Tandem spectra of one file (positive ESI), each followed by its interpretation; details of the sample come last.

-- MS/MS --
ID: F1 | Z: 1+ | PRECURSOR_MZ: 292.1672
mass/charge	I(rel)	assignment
116.0709	100.0	C5H10NO2+
292.1675	91.8	precursor
172.1333	54.4	C9H18NO2+
256.1907	46.2
208.1100	41.3	C12H16O3+•
98.0605	30.4	C5H8NO+
200.1281	26.6	C10H18NO3+ (C5H4N2 lost)
87.0446	7.7	C4H7O2+
274.1817	5.3
104.0710	4.6	C4H10NO2+
246.1333	4.3
245.9774	4.0
274.1091	4.0
274.1475	3.1
206.0948	2.9
124.0761	2.9
229.1061	2.8
170.1176	2.4
246.1126	2.0
188.1283	1.7
86.0606	1.7
211.0959	1.6
ID: Ion formula probably C15H22N3O3+. It comes off at 3.9 min.

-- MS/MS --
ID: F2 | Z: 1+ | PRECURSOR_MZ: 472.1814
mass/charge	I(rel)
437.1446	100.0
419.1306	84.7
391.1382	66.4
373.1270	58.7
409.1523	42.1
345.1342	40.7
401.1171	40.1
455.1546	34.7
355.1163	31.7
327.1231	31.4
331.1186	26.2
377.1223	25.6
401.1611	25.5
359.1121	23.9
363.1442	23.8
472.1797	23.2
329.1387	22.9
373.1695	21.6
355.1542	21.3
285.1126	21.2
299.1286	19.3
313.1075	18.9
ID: C21H30NO11+; most likely C21H26O11 as [M+NH4]+. No structure assigned. It comes off at 4.0 min.

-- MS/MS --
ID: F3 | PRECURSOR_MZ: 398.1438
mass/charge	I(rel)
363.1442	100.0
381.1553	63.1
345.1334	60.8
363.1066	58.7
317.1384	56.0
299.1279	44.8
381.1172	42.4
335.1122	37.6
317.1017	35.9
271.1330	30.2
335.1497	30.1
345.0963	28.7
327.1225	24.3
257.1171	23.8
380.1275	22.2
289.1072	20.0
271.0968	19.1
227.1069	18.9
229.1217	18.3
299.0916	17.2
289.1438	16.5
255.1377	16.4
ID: Composition C18H24NO9+; not identified further. It comes off at 4.0 min.

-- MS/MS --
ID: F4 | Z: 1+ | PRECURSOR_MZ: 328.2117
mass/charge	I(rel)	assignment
176.0918	100.0	C7H14NO4+
107.0859	55.6	C8H11+
93.0704	54.8	C7H9+
95.0860	25.8	C7H11+
116.0709	17.8	C5H10NO2+
98.0605	14.4	C5H8NO+
140.0706	11.6	C7H10NO2+
135.1169	10.1	C10H15+
87.0446	9.2	C4H7O2+
293.1047	9.1
311.1154	8.7
91.0548	8.0	C7H7+
79.0549	7.3	C6H7+
81.0705	7.3	C6H9+
265.1091	6.3
247.0985	5.5
293.1408	5.3
95.0496	4.3	C6H7O+
90.0555	4.2	C3H8NO2+
311.1516	4.1
275.1301	3.9
310.1319	3.8
ID: Ion formula probably C17H30NO5+. It comes off at 4.1 min.

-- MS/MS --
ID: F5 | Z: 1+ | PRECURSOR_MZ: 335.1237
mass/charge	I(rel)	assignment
142.0864	100.0	C7H12NO2+
125.0599	74.5	C7H9O2+
317.1126	55.0
299.1018	41.7
97.0653	24.7	C6H9O+
317.1462	20.0
194.0450	12.3	C9H8NO4+
243.1699	10.9
271.1348	10.6
271.1037	9.9
275.1020	9.6
289.1124	9.5
79.0549	8.8	C6H7+
289.1484	8.8
157.1013	8.4	C12H13+
215.1053	8.3
176.0343	8.3	C9H6NO3+
243.1361	8.3
81.0705	8.2	C6H9+
229.1204	8.2
114.0916	7.4	C6H12NO+
173.0958	7.3	C12H13O+
ID: Ion formula probably C16H19N2O6+. This scan alone may not settle the call. It comes off at 4.1 min.

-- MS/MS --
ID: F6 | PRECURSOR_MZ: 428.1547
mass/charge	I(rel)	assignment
393.1561	100.0
393.1173	99.2
375.1449	98.8
347.1126	81.2	C18H19O7+ (CH7NO3 lost)
329.1391	72.4
365.1235	64.4	C18H21O8+ (CH5NO2 lost)
347.1501	62.5
375.1066	61.5
411.1191	56.0
357.1341	48.0
329.1021	45.8	C18H17O6+ (CH9NO4 lost)
301.1080	41.3	C17H17O5+
319.1183	40.6	C17H19O6+
411.1681	39.2
301.1443	36.5	C18H21O4+
287.1284	34.7	C17H19O4+
365.1613	32.5
283.1331	30.3	C18H19O3+
311.1286	29.6
273.1127	26.9	C16H17O4+
357.0960	25.1
257.1181	24.5	C16H17O3+
ID: C19H26NO10+; most likely C19H22O10 as [M+NH4]+. No structure assigned. It comes off at 4.1 min.

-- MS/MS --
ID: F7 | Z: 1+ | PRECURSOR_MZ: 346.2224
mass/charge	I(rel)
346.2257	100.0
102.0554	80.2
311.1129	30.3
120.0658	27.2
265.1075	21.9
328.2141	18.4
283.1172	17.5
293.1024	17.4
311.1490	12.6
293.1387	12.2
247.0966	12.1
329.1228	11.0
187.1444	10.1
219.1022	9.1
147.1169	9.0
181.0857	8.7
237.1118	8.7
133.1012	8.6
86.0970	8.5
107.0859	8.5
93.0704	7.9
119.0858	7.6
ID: Neutral losses: H2O to 328.2141. Low-mass fragments fit 120.0658 C4H10NO3+, 119.0858 C9H11+, 107.0859 C8H11+, 102.0554 C4H8NO2+, 93.0704 C7H9+, 86.0970 C5H12N+. No confident formula. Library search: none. It comes off at 4.2 min.

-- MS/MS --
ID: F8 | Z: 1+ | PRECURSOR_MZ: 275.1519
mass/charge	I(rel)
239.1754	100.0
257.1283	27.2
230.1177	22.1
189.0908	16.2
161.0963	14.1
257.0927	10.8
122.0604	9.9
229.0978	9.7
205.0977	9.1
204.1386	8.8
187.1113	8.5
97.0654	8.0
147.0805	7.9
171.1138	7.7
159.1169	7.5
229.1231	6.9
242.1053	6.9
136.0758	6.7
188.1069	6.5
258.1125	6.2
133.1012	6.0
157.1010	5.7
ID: Neutral losses: HCl to 239.1754. Low-mass fragments fit 171.1138 C8H15N2O2+, 159.1169 C12H15+, 136.0758 C8H10NO+, 122.0604 C7H8NO+, 97.0654 C6H9O+. No confident formula. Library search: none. It comes off at 4.2 min.

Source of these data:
Source given for the study: environmental samples
Mass spectrometer: Q Exactive
Preparation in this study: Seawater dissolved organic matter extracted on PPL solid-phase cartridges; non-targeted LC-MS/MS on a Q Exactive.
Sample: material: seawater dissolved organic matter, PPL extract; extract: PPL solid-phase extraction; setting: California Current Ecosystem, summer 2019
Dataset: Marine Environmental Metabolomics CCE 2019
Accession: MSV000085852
